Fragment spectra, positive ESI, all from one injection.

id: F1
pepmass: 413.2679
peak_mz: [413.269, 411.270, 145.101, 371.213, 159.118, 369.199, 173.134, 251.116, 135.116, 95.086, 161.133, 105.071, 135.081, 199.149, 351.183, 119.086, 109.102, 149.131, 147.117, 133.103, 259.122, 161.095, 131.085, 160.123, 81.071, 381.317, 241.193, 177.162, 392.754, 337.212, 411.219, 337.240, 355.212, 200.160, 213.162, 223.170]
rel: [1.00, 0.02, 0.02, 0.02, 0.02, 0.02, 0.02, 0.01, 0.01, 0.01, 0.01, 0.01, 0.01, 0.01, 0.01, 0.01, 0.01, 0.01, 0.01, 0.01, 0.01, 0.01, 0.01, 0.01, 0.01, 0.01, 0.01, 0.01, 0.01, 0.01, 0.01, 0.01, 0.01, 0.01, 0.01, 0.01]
Best ion formula, uncertain: C24H38NaO4+. Observed at 5.7 min.
Fragment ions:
- m/z 81.071 C6H9+
- m/z 95.086 C7H11+
- m/z 105.071 C8H9+
- m/z 109.102 C8H13+
- m/z 119.086 C9H11+
- m/z 131.085 C10H11+
- m/z 133.103 C10H13+
- m/z 135.081 C9H11O+
- m/z 147.117 C11H15+
- m/z 159.118 C12H15+
- m/z 161.095 C9H14NaO+
- m/z 161.133 C12H17+
- m/z 173.134 C13H17+
- m/z 199.149 C15H19+
- m/z 223.170 C14H23O2+ (loss of C10H15NaO2)
- m/z 337.240 C20H33O4+ (loss of C4H5Na)
- m/z 413.269 C24H38NaO4+ (precursor)
Chance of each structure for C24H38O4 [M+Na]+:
- Apocholic acid, CC(CCC(=O)O)C1CCC2=C3CCC4CC(O)CCC4(C)C3CC(O)C21C (46%)
- something else (54%)

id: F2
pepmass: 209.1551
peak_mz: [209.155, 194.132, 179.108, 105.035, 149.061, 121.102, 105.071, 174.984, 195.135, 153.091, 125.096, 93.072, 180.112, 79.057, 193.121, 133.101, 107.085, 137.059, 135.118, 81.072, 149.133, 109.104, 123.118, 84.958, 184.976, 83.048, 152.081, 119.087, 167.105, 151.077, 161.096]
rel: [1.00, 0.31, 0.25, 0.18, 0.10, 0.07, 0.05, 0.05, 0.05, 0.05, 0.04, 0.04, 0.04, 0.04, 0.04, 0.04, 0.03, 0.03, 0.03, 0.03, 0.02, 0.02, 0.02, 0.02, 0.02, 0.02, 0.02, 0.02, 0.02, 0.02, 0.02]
C13H21O2+; most likely C13H20O2 as [M+H]+. No structure assigned. Observed at 5.9 min.
Fragment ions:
- m/z 83.048 C5H7O+ (loss of C8H14O)
- m/z 105.035 C7H5O+ (loss of C6H16O)
- m/z 105.071 C8H9+ (loss of C5H12O2)
- m/z 107.085 C8H11+ (loss of C5H10O2)
- m/z 119.087 C9H11+ (loss of C4H10O2)
- m/z 121.102 C9H13+ (loss of C4H8O2)
- m/z 123.118 C9H15+ (loss of C4H6O2)
- m/z 133.101 C10H13+ (loss of C3H8O2)
- m/z 135.118 C10H15+ (loss of C3H6O2)
- m/z 149.133 C11H17+ (loss of C2H4O2)
- m/z 151.077 C9H11O2+ (loss of C4H10)
- m/z 153.091 C9H13O2+ (loss of C4H8)
- m/z 179.108 C11H15O2+ (loss of C2H6)
- m/z 194.132 C12H18O2+•
- m/z 209.155 C13H21O2+ (precursor)

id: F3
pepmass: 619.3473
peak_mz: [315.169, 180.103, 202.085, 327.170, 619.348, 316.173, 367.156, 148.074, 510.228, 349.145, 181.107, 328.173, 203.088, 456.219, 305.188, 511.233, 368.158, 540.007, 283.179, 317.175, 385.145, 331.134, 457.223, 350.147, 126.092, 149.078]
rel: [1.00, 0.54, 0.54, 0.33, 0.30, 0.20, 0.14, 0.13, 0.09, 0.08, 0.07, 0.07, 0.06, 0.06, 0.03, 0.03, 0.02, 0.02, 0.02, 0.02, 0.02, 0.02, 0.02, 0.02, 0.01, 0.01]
[M+Na]+ of C33H48N4O6, probably Stercobilinogen, CCC1C(=O)NC(Cc2[nH]c(Cc3[nH]c(CC4NC(=O)C(C)C4CC)c(C)c3CCC(=O)O)c(CCC(=O)O)c2C)C1C. Observed at 5.4 min.
Fragment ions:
- m/z 148.074 C7H11NNaO+
- m/z 180.103 C10H14NO2+
- m/z 202.085 C10H13NNaO2+
- m/z 619.348 C33H48N4NaO6+ (precursor)
Chance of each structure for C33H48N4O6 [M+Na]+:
- Stercobilinogen, CCC1C(=O)NC(Cc2[nH]c(Cc3[nH]c(CC4NC(=O)C(C)C4CC)c(C)c3CCC(=O)O)c(CCC(=O)O)c2C)C1C (72%)
- something else (28%)

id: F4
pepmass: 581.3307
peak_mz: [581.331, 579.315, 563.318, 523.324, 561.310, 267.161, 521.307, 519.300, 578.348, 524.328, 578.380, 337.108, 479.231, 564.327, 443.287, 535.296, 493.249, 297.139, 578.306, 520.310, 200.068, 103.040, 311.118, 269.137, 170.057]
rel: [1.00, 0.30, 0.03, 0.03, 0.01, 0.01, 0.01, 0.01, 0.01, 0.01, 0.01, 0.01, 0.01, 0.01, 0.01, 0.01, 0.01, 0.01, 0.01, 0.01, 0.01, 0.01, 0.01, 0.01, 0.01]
Neutral losses: H2O to 563.318. Ranked ion formulas (unconfirmed): C34H46KN4O2+ (score 0.35, explains 84%). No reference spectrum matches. Observed at 5.6 min.

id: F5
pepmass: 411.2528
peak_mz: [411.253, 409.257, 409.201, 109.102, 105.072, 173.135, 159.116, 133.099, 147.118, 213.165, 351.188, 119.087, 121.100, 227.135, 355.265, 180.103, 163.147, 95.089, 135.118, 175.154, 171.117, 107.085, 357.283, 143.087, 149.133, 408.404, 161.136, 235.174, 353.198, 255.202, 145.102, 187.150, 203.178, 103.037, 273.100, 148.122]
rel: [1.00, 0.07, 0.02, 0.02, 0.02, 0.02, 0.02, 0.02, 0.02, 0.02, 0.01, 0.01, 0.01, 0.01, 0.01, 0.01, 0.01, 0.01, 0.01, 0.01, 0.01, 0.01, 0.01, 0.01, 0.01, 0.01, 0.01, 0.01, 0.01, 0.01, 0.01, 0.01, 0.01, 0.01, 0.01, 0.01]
The ion is C24H36NaO4+. This scan alone may not settle the call. Observed at 5.7 min.

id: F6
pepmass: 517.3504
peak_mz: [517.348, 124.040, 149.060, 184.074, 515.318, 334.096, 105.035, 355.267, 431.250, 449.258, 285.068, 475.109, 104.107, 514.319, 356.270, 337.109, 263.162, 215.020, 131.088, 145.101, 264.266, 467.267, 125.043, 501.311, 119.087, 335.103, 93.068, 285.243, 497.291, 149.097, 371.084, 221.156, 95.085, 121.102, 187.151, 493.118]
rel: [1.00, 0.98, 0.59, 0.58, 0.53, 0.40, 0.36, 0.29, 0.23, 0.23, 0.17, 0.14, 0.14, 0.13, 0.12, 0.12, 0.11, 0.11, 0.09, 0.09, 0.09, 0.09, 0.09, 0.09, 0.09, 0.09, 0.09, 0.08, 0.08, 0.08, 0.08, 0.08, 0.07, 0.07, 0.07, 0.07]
By mass alone: 121.102 C9H13+, 119.087 C9H11+, 104.107 C5H14NO+. No formula scored well. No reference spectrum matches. Observed at 6.0 min.

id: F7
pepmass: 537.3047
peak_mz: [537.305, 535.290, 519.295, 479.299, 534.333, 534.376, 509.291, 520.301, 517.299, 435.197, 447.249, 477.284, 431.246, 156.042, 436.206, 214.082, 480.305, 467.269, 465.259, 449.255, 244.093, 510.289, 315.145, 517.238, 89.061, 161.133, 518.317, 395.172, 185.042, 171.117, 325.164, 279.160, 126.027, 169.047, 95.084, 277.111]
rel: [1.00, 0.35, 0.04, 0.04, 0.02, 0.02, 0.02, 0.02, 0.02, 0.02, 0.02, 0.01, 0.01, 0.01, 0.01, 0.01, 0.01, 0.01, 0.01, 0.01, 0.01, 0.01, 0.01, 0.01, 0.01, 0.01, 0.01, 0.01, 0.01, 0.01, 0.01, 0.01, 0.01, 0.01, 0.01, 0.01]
C27H46NaO9+; most likely C27H46O9 as [M+Na]+. No structure assigned. Observed at 5.6 min.

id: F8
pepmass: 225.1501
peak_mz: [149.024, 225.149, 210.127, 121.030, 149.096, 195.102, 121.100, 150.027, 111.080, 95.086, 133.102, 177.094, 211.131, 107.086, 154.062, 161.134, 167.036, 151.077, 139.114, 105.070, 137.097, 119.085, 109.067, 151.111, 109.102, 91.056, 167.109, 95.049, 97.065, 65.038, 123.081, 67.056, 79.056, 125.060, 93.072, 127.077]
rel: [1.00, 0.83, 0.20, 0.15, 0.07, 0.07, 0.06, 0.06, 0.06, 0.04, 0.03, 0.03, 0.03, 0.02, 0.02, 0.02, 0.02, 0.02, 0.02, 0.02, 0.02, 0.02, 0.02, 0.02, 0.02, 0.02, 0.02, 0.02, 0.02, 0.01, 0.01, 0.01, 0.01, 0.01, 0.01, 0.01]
C13H21O3+; most likely C13H20O3 as [M+H]+. No structure assigned. Observed at 5.4 min.

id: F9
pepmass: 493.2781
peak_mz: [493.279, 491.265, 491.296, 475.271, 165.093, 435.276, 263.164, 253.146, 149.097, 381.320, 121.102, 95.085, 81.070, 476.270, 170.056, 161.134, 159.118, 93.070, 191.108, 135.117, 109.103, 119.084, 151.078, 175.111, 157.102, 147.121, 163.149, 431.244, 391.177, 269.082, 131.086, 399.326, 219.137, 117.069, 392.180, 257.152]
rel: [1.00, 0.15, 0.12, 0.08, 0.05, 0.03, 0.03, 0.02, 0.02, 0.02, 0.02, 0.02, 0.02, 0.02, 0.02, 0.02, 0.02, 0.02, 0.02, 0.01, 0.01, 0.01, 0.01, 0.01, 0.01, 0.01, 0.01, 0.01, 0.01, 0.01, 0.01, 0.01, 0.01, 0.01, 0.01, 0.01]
By mass alone: 163.149 C12H19+, 161.134 C12H17+, 159.118 C12H15+, 157.102 C12H13+, 149.097 C10H13O+, 135.117 C10H15+, 131.086 C10H11+, 121.102 C9H13+, 109.103 C8H13+, 93.070 C7H9+, 81.070 C6H9+. No formula scored well. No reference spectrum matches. Observed at 5.6 min.

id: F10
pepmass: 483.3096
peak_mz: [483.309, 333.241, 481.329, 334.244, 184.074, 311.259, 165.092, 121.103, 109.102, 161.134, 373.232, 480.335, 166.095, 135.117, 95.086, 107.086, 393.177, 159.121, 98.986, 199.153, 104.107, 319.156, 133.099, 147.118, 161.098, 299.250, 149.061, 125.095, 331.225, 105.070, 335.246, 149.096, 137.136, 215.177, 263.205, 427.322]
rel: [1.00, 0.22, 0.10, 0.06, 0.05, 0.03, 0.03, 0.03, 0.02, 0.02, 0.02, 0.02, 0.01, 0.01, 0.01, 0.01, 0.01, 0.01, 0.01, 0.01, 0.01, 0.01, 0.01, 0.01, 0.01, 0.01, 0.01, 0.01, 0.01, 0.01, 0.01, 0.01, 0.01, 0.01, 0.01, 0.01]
By mass alone: 161.134 C12H17+, 147.118 C11H15+, 121.103 C9H13+, 109.102 C8H13+, 107.086 C8H11+, 104.107 C5H14NO+, 95.086 C7H11+. No formula scored well. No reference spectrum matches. Observed at 6.2 min.

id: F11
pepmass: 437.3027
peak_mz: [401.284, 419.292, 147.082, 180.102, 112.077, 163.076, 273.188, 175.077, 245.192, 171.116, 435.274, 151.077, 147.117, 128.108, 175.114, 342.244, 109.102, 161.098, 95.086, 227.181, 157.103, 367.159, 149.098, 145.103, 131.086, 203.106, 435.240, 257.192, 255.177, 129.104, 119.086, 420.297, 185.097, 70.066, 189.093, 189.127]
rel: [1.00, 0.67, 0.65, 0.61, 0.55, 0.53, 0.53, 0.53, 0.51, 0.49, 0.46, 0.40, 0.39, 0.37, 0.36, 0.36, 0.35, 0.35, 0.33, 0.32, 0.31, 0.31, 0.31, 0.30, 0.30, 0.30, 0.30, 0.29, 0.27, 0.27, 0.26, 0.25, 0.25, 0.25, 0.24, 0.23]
Best ion formula, uncertain: C24H41N2O5+. Observed at 5.3 min.
Fragment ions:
- m/z 70.066 C4H8N+
- m/z 95.086 C7H11+
- m/z 109.102 C8H13+
- m/z 112.077 C6H10NO+
- m/z 119.086 C9H11+
- m/z 128.108 C7H14NO+
- m/z 129.104 C6H13N2O+
- m/z 131.086 C10H11+
- m/z 145.103 C11H13+
- m/z 147.082 C10H11O+
- m/z 147.117 C11H15+
- m/z 149.098 C10H13O+
- m/z 151.077 C9H11O2+
- m/z 157.103 C12H13+
- m/z 161.098 C11H13O+
- m/z 163.076 C10H11O2+
- m/z 175.077 C11H11O2+
- m/z 180.102 C10H14NO2+
- m/z 185.097 C13H13O+
- m/z 189.093 C12H13O2+
- m/z 189.127 C13H17O+
- m/z 227.181 C17H23+
- m/z 245.192 C17H25O+ (loss of C7H16N2O4)
- m/z 257.192 C18H25O+ (loss of C6H16N2O4)
- m/z 273.188 C18H25O2+ (loss of C6H16N2O3)
- m/z 342.244 C22H32NO2+ (loss of C2H9NO3)
- m/z 401.284 C24H37N2O3+ (loss of 2 H2O)
- m/z 419.292 C24H39N2O4+ (loss of H2O)

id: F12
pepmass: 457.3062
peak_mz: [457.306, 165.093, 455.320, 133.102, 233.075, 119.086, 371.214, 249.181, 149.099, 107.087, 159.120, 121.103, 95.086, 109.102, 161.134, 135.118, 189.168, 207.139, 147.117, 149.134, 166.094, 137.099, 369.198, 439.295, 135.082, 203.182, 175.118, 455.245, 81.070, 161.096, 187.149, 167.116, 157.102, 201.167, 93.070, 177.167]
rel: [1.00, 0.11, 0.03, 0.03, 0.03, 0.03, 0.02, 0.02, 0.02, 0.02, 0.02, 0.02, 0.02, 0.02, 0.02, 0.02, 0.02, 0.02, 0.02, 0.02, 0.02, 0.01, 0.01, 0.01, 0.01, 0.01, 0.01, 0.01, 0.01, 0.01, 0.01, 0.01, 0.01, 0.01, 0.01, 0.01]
Neutral losses: H2O to 439.295. By mass alone: 161.134 C12H17+, 157.102 C12H13+, 149.134 C11H17+, 135.118 C10H15+, 133.102 C10H13+, 121.103 C9H13+, 119.086 C9H11+, 109.102 C8H13+, 107.087 C8H11+, 95.086 C7H11+, 93.070 C7H9+, 81.070 C6H9+. No formula scored well. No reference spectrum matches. Observed at 5.8 min.

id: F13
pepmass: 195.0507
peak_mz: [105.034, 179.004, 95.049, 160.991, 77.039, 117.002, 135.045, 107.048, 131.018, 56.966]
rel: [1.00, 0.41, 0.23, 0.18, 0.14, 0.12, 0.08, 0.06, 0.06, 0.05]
Neutral losses: C6H6 to 117.002. No formula scored well. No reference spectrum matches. Observed at 6.0 min.

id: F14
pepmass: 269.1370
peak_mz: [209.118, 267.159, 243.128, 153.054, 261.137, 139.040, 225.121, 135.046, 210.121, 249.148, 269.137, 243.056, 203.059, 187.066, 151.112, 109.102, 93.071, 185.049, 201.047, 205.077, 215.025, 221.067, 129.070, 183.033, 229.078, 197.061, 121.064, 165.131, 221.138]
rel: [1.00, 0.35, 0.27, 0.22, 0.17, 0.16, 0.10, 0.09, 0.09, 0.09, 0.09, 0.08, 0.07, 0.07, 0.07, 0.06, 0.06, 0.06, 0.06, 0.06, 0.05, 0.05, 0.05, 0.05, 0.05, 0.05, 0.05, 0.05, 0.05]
By mass alone: 109.102 C8H13+, 93.071 C7H9+. No formula scored well. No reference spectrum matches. Observed at 5.4 min.

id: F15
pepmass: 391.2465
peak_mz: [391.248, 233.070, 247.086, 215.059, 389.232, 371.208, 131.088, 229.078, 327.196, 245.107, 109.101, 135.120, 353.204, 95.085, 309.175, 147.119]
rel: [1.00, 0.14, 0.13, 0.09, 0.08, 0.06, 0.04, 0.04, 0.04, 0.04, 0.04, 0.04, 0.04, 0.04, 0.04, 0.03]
The ion is C21H36NaO5+. Another ion of the same compound would help confirm this. Observed at 6.3 min.

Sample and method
Organism or sample type: Homo sapiens
Mass spectrometer: impact
Clinical group: healthy
Method: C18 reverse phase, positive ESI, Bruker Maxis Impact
Extract: methanol-water (1:1)
Material: feces
Title: SEED Grants - - Fecal
Tags: GNPS, SEED Grants, Metabolomics, Fecal
Accession: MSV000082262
